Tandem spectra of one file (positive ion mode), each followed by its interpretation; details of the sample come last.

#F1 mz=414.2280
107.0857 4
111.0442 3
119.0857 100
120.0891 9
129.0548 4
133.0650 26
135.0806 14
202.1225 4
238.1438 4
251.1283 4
C24H32NO5+; most likely C24H28O5 as [M+NH4]+. No structure assigned. Confidence 0.85. Eluted at 5.1 min.
Peak assignments: 119.0857 C9H11+; 129.0548 C6H9O3+; 133.0650 C9H9O+; 135.0806 C9H11O+; 238.1438 C13H20NO3+ (C11H12O2 lost)

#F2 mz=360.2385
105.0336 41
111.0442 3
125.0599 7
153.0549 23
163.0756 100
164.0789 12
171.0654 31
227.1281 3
C18H34NO6+; most likely C18H30O6 as [M+NH4]+. No structure assigned. Confidence 0.79. Eluted at 5.2 min.
Peak assignments: 105.0336 C7H5O+; 125.0599 C7H9O2+; 153.0549 C8H9O3+; 163.0756 C10H11O2+ (C8H23NO4 lost); 171.0654 C8H11O4+ (C10H23NO2 lost)

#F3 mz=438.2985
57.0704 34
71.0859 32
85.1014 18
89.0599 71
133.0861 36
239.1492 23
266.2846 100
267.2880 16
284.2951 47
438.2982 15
Likely the lipid LPE O-16:1 (C21H44NO6P, [M+H]+). Confidence 0.89. Eluted at 5.2 min.
Peak assignments: 57.0704 C4H9+; 71.0859 C5H11+; 85.1014 C6H13+; 266.2846 C18H36N+ (C3H9O6P lost); 284.2951 C18H38NO+ (C3H7O5P lost); 438.2982 C21H45NO6P+ precursor

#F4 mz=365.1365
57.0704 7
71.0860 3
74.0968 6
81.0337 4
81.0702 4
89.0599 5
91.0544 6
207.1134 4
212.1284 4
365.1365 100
Best ion formula, uncertain: C20H22NaO5+. This scan alone may not settle the call. Confidence 0.79. Eluted at 5.2 min.
Peak assignments: 57.0704 C4H9+; 71.0860 C5H11+; 81.0337 C5H5O+; 81.0702 C6H9+; 91.0544 C7H7+; 365.1365 C20H22NaO5+ precursor

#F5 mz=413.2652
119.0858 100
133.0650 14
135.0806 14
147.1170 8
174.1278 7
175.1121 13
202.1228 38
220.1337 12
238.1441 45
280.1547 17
Best ion formula, uncertain: C21H37N2O6+. Confidence 0.52. Eluted at 5.2 min.
Peak assignments: 119.0858 C9H11+; 133.0650 C9H9O+; 135.0806 C9H11O+; 147.1170 C11H15+; 174.1278 C12H16N+; 175.1121 C12H15O+; 202.1228 C13H16NO+; 220.1337 C13H18NO2+ (C8H19NO4 lost); 238.1441 C13H20NO3+ (C8H17NO3 lost); 280.1547 C15H22NO4+ (C6H15NO2 lost)

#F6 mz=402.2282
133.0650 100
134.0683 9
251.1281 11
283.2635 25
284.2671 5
Best ion formula, uncertain: C23H32NO5+. Confidence 0.63. Eluted at 5.2 min.
Peak assignments: 133.0650 C9H9O+; 251.1281 C14H19O4+ (C9H13NO lost)

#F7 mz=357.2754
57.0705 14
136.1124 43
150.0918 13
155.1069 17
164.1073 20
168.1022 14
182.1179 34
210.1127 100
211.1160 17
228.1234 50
C19H37N2O4+; most likely C19H33NO4 as [M+NH4]+. No structure assigned. Confidence 0.96. Eluted at 5.3 min.
Peak assignments: 57.0705 C4H9+; 136.1124 C9H14N+; 150.0918 C9H12NO+; 155.1069 C9H15O2+; 164.1073 C10H14NO+ (C9H23NO3 lost); 168.1022 C9H14NO2+ (C10H23NO2 lost); 182.1179 C10H16NO2+ (C9H21NO2 lost); 228.1234 C11H18NO4+ (C8H19N lost)

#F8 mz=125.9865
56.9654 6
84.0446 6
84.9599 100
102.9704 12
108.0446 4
Probably not a sample metabolite as such: calcium adduct ion, CaC3H4NO2+. Confidence 0.65. Eluted at 5.3 min.

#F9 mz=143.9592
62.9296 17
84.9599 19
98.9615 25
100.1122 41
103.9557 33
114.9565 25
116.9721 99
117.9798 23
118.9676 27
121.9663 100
Reads as inorganic or metal-containing ion. Confidence 0.80. Eluted at 5.3 min.

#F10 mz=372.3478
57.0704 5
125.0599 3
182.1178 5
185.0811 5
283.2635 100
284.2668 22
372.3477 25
[M]+ of C22H46NO3; probably 2-hexadecanoyloxyethyl-(2-hydroxyethyl)-dimethylazanium, CCCCCCCCCCCCCCCC(=O)OCC[N+](C)(C)CCO or a near isomer. Confidence 0.80. Eluted at 5.3 min.
Possible structures for C22H46NO3 [M]+ (probability): 2-hexadecanoyloxyethyl-(2-hydroxyethyl)-dimethylazanium, CCCCCCCCCCCCCCCC(=O)OCC[N+](C)(C)CCO (80%); none of these (20%)
Peak assignments: 57.0704 C4H9+; 283.2635 C18H35O2+ (C4H11NO lost); 372.3477 C22H46NO3+ precursor

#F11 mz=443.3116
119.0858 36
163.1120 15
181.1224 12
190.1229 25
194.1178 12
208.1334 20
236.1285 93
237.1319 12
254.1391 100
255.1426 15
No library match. Tentative formulas, best first: C23H43N2O6+, score 0.50. If C23H43N2O6+: fragments: 254.1391 C13H20NO4+, 236.1285 C13H18NO3+, 208.1334 C12H18NO2+, 194.1178 C11H16NO2+, 190.1229 C12H16NO+, 181.1224 C11H17O2+, 163.1120 C11H15O+, 119.0858 C9H11+. Eluted at 5.3 min.

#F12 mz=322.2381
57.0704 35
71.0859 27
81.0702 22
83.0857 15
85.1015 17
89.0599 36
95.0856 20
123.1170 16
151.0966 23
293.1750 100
C19H32NO3+; most likely C19H28O3 as [M+NH4]+. No structure assigned. Confidence 0.71. Eluted at 5.3 min.
Peak assignments: 57.0704 C4H9+; 71.0859 C5H11+; 81.0702 C6H9+; 83.0857 C6H11+; 85.1015 C6H13+; 95.0856 C7H11+; 123.1170 C9H15+ (C10H17NO3 lost)

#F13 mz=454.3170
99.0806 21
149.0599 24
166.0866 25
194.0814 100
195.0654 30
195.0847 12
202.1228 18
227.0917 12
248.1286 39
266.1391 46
Best ion formula, uncertain: C25H44NO6+. This spectrum alone may not be enough to confirm it. Confidence 0.58. Eluted at 5.4 min.
Peak assignments: 99.0806 C6H11O+; 149.0599 C9H9O2+; 166.0866 C9H12NO2+; 194.0814 C10H12NO3+; 195.0654 C10H11O4+; 202.1228 C13H16NO+; 227.0917 C11H15O5+; 248.1286 C14H18NO3+; 266.1391 C14H20NO4+ (C11H24O2 lost)

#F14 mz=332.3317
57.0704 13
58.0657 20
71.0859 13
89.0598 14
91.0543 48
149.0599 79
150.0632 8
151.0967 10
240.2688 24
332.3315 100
Ion formula C23H42N+; adduct and structure open. Confidence 0.91. Eluted at 5.4 min.
Peak assignments: 57.0704 C4H9+; 58.0657 C3H8N+; 71.0859 C5H11+; 91.0543 C7H7+; 240.2688 C16H34N+ (C7H8 lost); 332.3315 C23H42N+ precursor

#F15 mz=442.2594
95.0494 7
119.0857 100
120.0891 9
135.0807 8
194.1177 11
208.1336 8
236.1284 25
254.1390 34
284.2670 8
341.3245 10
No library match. Tentative formulas, best first: C26H36NO5+, score 0.61. If C26H36NO5+: fragment formulas: 254.1390 C13H20NO4+, 236.1284 C13H18NO3+, 208.1336 C12H18NO2+, 194.1177 C11H16NO2+, 135.0807 C9H11O+, 119.0857 C9H11+, 95.0494 C6H7O+. Eluted at 5.4 min.

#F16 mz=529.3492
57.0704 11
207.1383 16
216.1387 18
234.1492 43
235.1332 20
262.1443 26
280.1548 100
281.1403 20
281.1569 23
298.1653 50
C27H49N2O8+; most likely C27H45NO8 as [M+NH4]+. No structure assigned. Confidence 0.89. Eluted at 5.4 min.
Peak assignments: 57.0704 C4H9+; 207.1383 C13H19O2+; 216.1387 C14H18NO+; 234.1492 C14H20NO2+; 235.1332 C14H19O3+; 262.1443 C15H20NO3+; 280.1548 C15H22NO4+; 298.1653 C15H24NO5+

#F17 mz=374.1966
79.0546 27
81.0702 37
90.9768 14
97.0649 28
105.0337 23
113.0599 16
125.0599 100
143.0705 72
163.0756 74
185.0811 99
Best ion formula, uncertain: C21H28NO5+. Confidence 0.74. Eluted at 5.4 min.
Peak assignments: 79.0546 C6H7+; 81.0702 C6H9+; 97.0649 C6H9O+; 105.0337 C7H5O+; 113.0599 C6H9O2+; 125.0599 C7H9O2+; 143.0705 C7H11O3+; 163.0756 C10H11O2+; 185.0811 C9H13O4+ (C12H15NO lost)

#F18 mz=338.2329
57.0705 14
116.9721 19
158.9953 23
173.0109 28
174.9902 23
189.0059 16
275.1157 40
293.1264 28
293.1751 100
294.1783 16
Best ion formula, uncertain: C19H32NO4+. Much of the strong signal is not assigned to this ion. Eluted at 5.4 min.

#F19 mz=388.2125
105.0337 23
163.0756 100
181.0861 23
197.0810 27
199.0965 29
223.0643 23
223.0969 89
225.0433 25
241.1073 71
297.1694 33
Best ion formula, uncertain: C22H30NO5+. Confidence 0.68. Eluted at 5.5 min.
Peak assignments: 105.0337 C7H5O+; 163.0756 C10H11O2+; 181.0861 C10H13O3+; 197.0810 C10H13O4+ (C12H17NO lost); 199.0965 C10H15O4+ (C12H15NO lost); 223.0969 C12H15O4+ (C10H15NO lost); 241.1073 C12H17O5+ (C10H13N lost); 297.1694 C16H25O5+ (C6H5N lost)

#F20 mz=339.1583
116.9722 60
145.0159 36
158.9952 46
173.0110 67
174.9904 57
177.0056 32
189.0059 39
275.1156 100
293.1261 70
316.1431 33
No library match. Formula: undetermined. Eluted at 5.5 min.

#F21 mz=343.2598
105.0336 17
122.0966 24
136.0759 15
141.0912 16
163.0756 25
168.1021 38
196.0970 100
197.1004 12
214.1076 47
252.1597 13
C18H35N2O4+; most likely C18H31NO4 as [M+NH4]+. No structure assigned. Confidence 0.99. Eluted at 5.5 min.
Peak assignments: 105.0336 C7H5O+; 122.0966 C8H12N+; 136.0759 C8H10NO+; 141.0912 C8H13O2+; 163.0756 C10H11O2+ (C8H24N2O2 lost); 168.1021 C9H14NO2+ (C9H21NO2 lost); 214.1076 C10H16NO4+ (C8H19N lost)

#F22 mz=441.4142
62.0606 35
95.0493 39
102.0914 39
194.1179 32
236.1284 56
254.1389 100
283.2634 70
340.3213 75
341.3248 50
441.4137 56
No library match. Formula: undetermined. Fragments with one fitting formula: 102.0914 C5H12NO+, 95.0493 C6H7O+, 62.0606 C2H8NO+. Eluted at 5.5 min.

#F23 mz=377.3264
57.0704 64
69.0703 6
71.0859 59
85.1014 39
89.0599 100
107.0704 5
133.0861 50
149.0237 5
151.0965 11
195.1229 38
[M+H]+ of C21H44O5; a weak lead is 2-[2-[2-(2-tridecoxyethoxy)ethoxy]ethoxy]ethanol, CCCCCCCCCCCCCOCCOCCOCCOCCO or something close to it. Likely class: Organooxygen compounds. Confidence 0.57. Eluted at 5.5 min.
Possible structures for C21H44O5 [M+H]+ (probability): 2-[2-[2-(2-tridecoxyethoxy)ethoxy]ethoxy]ethanol, CCCCCCCCCCCCCOCCOCCOCCOCCO (57%); none of these (43%)
Peak assignments: 57.0704 C4H9+; 69.0703 C5H9+; 71.0859 C5H11+; 85.1014 C6H13+; 107.0704 C4H11O3+; 151.0965 C6H15O4+; 195.1229 C8H19O5+ (C13H26 lost)

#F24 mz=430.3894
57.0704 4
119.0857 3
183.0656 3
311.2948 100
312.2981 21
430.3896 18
[M]+ of C25H52NO4; a weak lead is bis(2-hydroxyethyl)-methyl-(2-octadecanoyloxyethyl)azanium, CCCCCCCCCCCCCCCCCC(=O)OCC[N+](C)(CCO)CCO or something close to it. Confidence 0.61. Eluted at 5.5 min.
Possible structures (probability): bis(2-hydroxyethyl)-methyl-(2-octadecanoyloxyethyl)azanium, CCCCCCCCCCCCCCCCCC(=O)OCC[N+](C)(CCO)CCO as [M]+ (61%); 2-(2-prop-2-enoxyethoxy)ethyl octadecanoate, C=CCOCCOCCOC(=O)CCCCCCCCCCCCCCCCC as [M+NH4]+ (4%); 2-[2-[2-(methylamino)ethoxy]ethoxy]ethyl octadecanoate, CCCCCCCCCCCCCCCCCC(=O)OCCOCCOCCNC as [M+H]+ (3%); none of these (32%)
Peak assignments: 311.2948 C20H39O2+ (C5H13NO2 lost); 430.3896 C25H52NO4+ precursor

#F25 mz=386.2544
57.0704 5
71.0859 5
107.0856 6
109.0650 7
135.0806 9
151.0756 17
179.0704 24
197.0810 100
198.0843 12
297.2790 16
C20H36NO6+; most likely C20H32O6 as [M+NH4]+. No structure assigned. Confidence 0.77. Eluted at 5.5 min.
Peak assignments: 57.0704 C4H9+; 71.0859 C5H11+; 107.0856 C8H11+; 109.0650 C7H9O+; 135.0806 C9H11O+; 151.0756 C9H11O2+; 179.0704 C10H11O3+; 197.0810 C10H13O4+ (C10H23NO2 lost)

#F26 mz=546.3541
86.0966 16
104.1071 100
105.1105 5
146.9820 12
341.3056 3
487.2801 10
C26H54NNaO7P+; most likely C26H54NO7P as [M+Na]+. No structure assigned. Likely class: Glycerophospholipids. Confidence 0.99. Eluted at 5.5 min.
Peak assignments: 86.0966 C5H12N+; 104.1071 C5H14NO+; 146.9820 C2H5NaO4P+; 487.2801 C23H45NaO7P+ (C3H9N lost)

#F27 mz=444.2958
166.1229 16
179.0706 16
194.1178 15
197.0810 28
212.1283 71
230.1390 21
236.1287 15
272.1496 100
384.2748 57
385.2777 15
Best ion formula, uncertain: C23H42NO7+. This spectrum alone may not be enough to confirm it. Confidence 0.60. Eluted at 5.5 min.
Peak assignments: 166.1229 C10H16NO+; 179.0706 C10H11O3+; 194.1178 C11H16NO2+; 197.0810 C10H13O4+; 212.1283 C11H18NO3+; 230.1390 C11H20NO4+; 236.1287 C13H18NO3+; 272.1496 C13H22NO5+ (C10H20O2 lost); 384.2748 C21H38NO5+ (C2H4O2 lost)

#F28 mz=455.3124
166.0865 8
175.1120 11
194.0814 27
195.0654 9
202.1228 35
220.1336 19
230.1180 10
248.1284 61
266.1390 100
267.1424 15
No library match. Tentative formulas, best first: C24H43N2O6+, score 0.33. Fragments with one fitting formula: 166.0865 C9H12NO2+. Eluted at 5.5 min.

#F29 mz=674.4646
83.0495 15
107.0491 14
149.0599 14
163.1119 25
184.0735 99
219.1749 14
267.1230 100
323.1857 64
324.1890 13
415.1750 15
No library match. Tentative formulas, best first: C39H64NO8+, score 0.33. Fragments with one fitting formula: 163.1119 C11H15O+, 107.0491 C7H7O+, 83.0495 C5H7O+. Eluted at 5.6 min.

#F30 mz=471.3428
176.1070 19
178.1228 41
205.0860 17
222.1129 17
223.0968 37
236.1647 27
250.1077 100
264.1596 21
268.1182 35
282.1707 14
Best ion formula, uncertain: C25H47N2O6+. Confidence 0.50. Eluted at 5.6 min.
Peak assignments: 176.1070 C11H14NO+; 178.1228 C11H16NO+; 205.0860 C12H13O3+; 222.1129 C12H16NO3+; 223.0968 C12H15O4+; 236.1647 C14H22NO2+; 250.1077 C13H16NO4+; 282.1707 C15H24NO4+ (C10H23NO2 lost)

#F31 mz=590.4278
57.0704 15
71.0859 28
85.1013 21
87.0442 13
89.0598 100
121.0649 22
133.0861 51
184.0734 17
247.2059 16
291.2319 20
[M+NH4]+ of C31H56O9; a weak lead is CCCCCCCCCc1ccc(OCCOCCOCCOCCOCCOCCOCCOCCO)cc1 or something close to it. Likely class: Phenol ethers. Confidence 0.53. Eluted at 5.6 min.
Possible structures for C31H56O9 [M+NH4]+ (probability): CCCCCCCCCc1ccc(OCCOCCOCCOCCOCCOCCOCCOCCO)cc1 (42%); CCCCCCC(C)(C)c1ccc(OCCOCCOCCOCCOCCOCCOCCOCCO)cc1 (7%); CCC(C)CCC(CC)c1ccc(OCCOCCOCCOCCOCCOCCOCCOCCO)cc1 (3%); none of these (48%)
Peak assignments: 57.0704 C4H9+; 71.0859 C5H11+; 85.1013 C6H13+; 87.0442 C4H7O2+; 121.0649 C8H9O+; 184.0734 C9H12O4+•; 247.2059 C17H27O+; 291.2319 C19H31O2+

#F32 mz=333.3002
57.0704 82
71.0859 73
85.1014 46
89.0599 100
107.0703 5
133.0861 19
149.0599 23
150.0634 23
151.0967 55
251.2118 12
[M+H]+ of C19H40O4; a weak lead is 2-[2-(2-tridecoxyethoxy)ethoxy]ethanol, CCCCCCCCCCCCCOCCOCCOCCO or something close to it. Likely class: Organooxygen compounds. Confidence 0.63. Eluted at 5.6 min.
Possible structures for C19H40O4 [M+H]+ (probability): 2-[2-(2-tridecoxyethoxy)ethoxy]ethanol, CCCCCCCCCCCCCOCCOCCOCCO (63%); 2-[2-[2-(11-methyldodecoxy)ethoxy]ethoxy]ethanol, CC(C)CCCCCCCCCCOCCOCCOCCO (4%); none of these (33%)
Peak assignments: 57.0704 C4H9+; 71.0859 C5H11+; 85.1014 C6H13+; 107.0703 C4H11O3+; 151.0967 C6H15O4+ (C13H26 lost)

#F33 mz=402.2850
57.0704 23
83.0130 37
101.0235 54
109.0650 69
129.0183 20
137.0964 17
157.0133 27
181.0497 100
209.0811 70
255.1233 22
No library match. Formula: undetermined. Fragments with one fitting formula: 157.0133 C6H5O5+, 137.0964 C9H13O+, 129.0183 C5H5O4+, 109.0650 C7H9O+, 101.0235 C4H5O3+, 83.0130 C4H3O2+, 57.0704 C4H9+. Eluted at 5.6 min.

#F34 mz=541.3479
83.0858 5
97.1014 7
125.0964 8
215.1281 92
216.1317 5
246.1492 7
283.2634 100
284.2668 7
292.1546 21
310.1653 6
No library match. Tentative formulas, best first: C28H49N2O8+, score 0.08. Fragments with one fitting formula: 125.0964 C8H13O+, 97.1014 C7H13+. Eluted at 5.6 min.

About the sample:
Organism: Mus musculus
MS platform: Q Exactive
Preparation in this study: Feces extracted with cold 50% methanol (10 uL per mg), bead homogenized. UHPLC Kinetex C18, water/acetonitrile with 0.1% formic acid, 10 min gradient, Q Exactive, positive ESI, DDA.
Method: C18 positive mode DDA Q Exactive
Project: Maternal Infant Mouse Antibiotics
Tags: antibiotics, milk
